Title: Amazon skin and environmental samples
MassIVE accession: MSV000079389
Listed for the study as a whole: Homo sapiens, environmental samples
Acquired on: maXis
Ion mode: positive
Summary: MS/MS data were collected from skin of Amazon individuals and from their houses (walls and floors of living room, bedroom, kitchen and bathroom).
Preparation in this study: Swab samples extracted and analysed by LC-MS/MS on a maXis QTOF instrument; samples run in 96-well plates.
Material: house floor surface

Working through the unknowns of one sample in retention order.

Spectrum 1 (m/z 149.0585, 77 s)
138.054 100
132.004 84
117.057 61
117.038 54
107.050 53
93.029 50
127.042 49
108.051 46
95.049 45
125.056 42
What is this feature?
Fragments with one fitting formula: 107.050 C7H7O+.

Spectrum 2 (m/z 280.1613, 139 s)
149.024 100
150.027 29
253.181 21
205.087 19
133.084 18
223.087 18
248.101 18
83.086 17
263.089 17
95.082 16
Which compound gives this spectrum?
Fragments with one fitting formula: 83.086 C6H11+.

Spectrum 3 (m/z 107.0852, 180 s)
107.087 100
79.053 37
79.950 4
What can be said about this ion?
Ion formula C8H11+; adduct and structure open. This scan alone may not settle the call.

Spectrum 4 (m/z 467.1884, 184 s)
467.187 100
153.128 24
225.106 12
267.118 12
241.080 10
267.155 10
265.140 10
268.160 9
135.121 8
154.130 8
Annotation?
Tentative composition C21H32NaO10+. This ion alone may not settle the call.

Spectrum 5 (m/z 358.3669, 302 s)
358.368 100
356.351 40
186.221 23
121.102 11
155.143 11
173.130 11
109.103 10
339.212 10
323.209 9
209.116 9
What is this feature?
Tentative composition C22H48NO2+. This scan alone may not settle the call.

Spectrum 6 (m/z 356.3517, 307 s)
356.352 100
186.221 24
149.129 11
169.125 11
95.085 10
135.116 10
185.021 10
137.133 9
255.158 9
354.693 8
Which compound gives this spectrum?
Tentative composition C22H46NO2+. This scan alone may not settle the call.

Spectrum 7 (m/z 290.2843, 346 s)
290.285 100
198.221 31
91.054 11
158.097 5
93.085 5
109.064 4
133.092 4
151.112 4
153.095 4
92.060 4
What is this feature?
Ion formula C20H36N+; adduct and structure open.

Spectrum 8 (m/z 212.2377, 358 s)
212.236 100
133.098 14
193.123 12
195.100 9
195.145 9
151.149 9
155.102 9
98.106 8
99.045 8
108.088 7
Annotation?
Tentative composition C14H30N+.
